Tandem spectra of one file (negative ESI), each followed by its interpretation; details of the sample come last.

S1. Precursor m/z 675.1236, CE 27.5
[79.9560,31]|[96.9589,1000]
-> Best ion formula, uncertain: C27H31O18S-.

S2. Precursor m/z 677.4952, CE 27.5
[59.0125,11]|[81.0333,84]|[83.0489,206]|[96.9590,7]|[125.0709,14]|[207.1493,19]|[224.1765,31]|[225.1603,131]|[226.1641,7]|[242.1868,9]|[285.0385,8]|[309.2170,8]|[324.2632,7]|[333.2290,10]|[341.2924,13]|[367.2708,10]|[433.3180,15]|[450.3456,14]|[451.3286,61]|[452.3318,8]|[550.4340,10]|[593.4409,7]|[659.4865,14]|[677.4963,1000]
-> Best ion formula, uncertain: C36H65N6O6-.

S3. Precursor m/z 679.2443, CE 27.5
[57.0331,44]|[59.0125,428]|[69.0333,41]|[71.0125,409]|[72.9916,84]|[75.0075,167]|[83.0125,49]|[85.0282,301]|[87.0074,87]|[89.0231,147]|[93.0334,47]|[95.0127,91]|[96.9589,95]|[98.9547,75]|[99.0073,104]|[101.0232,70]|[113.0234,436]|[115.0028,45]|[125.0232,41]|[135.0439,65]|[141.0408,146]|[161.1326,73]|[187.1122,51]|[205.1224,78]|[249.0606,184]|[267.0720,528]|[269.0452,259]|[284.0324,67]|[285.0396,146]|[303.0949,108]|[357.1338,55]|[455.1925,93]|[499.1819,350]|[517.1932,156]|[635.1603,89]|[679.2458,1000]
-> Losses from the precursor: C6H10O5 to 517.1932, C6H12O6 to 499.1819. Formula: undetermined. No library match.

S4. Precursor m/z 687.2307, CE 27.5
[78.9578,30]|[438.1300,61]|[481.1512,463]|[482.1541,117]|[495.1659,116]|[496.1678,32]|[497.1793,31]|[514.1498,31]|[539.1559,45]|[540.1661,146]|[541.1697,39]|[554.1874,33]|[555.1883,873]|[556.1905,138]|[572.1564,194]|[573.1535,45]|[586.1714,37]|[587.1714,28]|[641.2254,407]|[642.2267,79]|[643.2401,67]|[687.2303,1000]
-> Losses from the precursor: CH2O2 to 641.2254, C5H8O4 to 555.1883. Formula: undetermined. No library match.

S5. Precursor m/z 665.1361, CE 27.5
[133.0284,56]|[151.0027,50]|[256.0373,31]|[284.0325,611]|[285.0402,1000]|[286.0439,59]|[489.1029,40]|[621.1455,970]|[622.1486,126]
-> Losses from the precursor: CO2 to 621.1455. Main product ions: 621.1455 C28H29O16-, 489.1029 C23H21O12-, 285.0402 C15H9O6-. Tentatively Luteolin 7-O-(2-apiosyl-6-malonyl)-glucoside, O=C(O)CC(=O)OCC1OC(Oc2cc(O)c3c(=O)cc(-c4ccc(O)c(O)c4)oc3c2)C(OC2OCC(O)(CO)C2O)C(O)C1O or a related isomer (C29H30O18, [M-H]-). Likely class: Flavonoids.
Candidates for C29H30O18 [M-H]-, with the chance of each: 13% Luteolin 7-O-(2-apiosyl-6-malonyl)-glucoside, O=C(O)CC(=O)OCC1OC(Oc2cc(O)c3c(=O)cc(-c4ccc(O)c(O)c4)oc3c2)C(OC2OCC(O)(CO)C2O)C(O)C1O | 87% other

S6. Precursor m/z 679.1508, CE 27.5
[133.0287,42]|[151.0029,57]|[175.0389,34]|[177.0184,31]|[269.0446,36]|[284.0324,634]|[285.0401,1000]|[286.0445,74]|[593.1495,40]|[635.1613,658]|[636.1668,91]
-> Losses from the precursor: CO2 to 635.1613. Tentatively Luteolin 7-(6''-malonylneohesperidoside), CC1OC(OC2C(Oc3cc(O)c4c(=O)cc(-c5ccc(O)c(O)c5)oc4c3)OC(COC(=O)CC(=O)O)C(O)C2O)C(O)C(O)C1O or a related isomer (C30H32O18, [M-H]-). Likely class: Flavonoids.
Candidates for C30H32O18 [M-H]-, with the chance of each: 21% Luteolin 7-(6''-malonylneohesperidoside), CC1OC(OC2C(Oc3cc(O)c4c(=O)cc(-c5ccc(O)c(O)c5)oc4c3)OC(COC(=O)CC(=O)O)C(O)C2O)C(O)C(O)C1O | 79% other

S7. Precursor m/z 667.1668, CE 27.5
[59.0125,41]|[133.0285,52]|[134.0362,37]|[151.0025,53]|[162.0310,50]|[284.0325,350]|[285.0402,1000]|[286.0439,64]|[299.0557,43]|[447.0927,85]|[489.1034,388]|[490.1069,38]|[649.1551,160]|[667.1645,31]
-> Fragment formulas: 649.1551 C33H29O14-, 489.1034 C23H21O12-, 447.0927 C21H19O11-, 299.0557 C16H11O6-, 285.0402 C15H9O6-. Likely formula C33H32O15 ([M-H]-, ion C33H31O15-).

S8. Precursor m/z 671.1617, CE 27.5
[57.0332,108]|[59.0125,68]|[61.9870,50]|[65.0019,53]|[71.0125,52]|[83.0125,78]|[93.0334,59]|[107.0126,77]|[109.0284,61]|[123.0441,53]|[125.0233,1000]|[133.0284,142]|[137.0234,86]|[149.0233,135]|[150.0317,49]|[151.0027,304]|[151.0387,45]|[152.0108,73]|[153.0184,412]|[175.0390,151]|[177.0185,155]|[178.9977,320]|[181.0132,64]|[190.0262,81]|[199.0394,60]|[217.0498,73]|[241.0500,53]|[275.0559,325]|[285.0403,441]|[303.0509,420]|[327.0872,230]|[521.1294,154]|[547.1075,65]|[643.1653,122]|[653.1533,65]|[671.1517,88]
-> Likely formula C32H32O16 ([M-H]-, ion C32H31O16-).

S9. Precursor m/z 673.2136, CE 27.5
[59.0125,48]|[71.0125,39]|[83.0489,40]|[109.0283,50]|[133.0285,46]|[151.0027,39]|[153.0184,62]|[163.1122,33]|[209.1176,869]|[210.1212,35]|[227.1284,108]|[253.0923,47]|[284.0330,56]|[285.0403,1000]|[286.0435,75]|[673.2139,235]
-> Likely formula C33H38O15 ([M-H]-, ion C33H37O15-).

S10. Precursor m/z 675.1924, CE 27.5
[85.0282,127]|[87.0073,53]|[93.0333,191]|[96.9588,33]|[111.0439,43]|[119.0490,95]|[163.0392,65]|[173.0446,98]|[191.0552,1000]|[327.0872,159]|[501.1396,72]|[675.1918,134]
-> Best ion formula, uncertain: C32H35O16-. The call may need more than this one scan.

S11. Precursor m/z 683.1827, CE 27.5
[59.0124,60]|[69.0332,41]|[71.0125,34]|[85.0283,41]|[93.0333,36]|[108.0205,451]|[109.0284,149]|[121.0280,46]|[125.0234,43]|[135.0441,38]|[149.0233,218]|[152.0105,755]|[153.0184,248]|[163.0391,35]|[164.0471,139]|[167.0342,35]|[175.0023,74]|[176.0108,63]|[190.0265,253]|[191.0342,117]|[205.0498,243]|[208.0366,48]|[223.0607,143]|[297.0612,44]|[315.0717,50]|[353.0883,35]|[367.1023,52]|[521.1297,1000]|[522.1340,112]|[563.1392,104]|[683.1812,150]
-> Losses from the precursor: C6H10O5 to 521.1297. By mass alone: 108.0205 C4H2N3O-. Formula: undetermined. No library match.

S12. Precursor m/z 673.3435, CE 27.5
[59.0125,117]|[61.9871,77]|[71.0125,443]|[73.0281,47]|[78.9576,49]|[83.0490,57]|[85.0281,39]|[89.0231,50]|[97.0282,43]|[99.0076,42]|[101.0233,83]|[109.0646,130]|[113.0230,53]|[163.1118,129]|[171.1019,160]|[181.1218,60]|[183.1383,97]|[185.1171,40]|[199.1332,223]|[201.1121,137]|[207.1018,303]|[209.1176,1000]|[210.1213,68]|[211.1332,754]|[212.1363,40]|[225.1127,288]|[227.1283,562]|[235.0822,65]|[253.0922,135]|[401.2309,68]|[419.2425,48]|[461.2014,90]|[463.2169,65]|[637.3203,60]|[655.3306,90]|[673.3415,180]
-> Tentatively the lipid MGDG 24:4;O4 (C33H54O14, [M-H]-).

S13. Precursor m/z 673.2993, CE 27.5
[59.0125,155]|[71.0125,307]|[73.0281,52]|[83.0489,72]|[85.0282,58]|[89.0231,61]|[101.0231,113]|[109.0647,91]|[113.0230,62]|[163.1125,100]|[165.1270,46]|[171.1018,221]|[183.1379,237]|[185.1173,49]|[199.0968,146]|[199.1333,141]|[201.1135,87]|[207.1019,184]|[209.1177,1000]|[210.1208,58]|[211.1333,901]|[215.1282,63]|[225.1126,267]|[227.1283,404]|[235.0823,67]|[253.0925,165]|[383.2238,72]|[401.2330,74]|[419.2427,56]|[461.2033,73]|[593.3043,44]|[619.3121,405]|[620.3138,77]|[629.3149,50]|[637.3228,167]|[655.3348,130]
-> Losses from the precursor: HCl to 637.3228. Assigned ions: 211.1333 C12H19O3-, 209.1177 C12H17O3-. Best ion formula, uncertain: C33H50ClO12-.

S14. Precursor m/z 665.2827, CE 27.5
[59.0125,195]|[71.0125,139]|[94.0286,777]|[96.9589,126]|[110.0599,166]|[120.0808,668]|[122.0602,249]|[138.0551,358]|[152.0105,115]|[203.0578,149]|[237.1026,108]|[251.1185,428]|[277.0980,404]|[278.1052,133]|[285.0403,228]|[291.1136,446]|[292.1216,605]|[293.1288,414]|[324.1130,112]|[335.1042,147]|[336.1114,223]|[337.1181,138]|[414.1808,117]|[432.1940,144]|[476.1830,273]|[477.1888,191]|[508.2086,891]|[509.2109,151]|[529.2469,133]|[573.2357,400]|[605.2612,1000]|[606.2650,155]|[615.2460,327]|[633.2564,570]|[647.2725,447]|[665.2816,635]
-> Losses from the precursor: H2O to 647.2725, CH4O to 633.2564, C2H4O2 to 605.2612. Ranked ion formulas (unconfirmed): C34H41N4O10- 0.25. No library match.

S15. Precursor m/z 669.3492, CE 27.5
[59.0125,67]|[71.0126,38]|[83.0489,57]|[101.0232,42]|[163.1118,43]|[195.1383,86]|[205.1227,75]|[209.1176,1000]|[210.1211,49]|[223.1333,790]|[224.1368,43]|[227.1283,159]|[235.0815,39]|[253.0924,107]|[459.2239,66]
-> Fragment formulas: 223.1333 C13H19O3-, 209.1176 C12H17O3-. Best ion formula, uncertain: C34H53O13-.

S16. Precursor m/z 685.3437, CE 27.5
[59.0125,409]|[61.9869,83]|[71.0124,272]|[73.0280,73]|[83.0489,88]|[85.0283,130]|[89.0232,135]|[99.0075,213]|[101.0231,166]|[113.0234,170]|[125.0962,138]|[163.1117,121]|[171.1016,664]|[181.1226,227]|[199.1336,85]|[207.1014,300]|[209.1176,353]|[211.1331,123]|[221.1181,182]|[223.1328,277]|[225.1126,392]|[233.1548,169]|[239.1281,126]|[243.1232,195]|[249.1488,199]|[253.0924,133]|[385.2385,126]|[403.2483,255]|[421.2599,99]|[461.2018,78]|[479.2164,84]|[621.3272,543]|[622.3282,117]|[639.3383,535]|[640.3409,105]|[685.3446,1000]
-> Losses from the precursor: CH2O2 to 639.3383, CH2O2 + H2O to 621.3272. Formula: undetermined. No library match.

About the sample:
Organism listed for the study: Wisteria sinensis
Instrument: Q Exactive
Data set: Reference metabolome of Wisteria sinensis, several tissues, redundant spectra removed
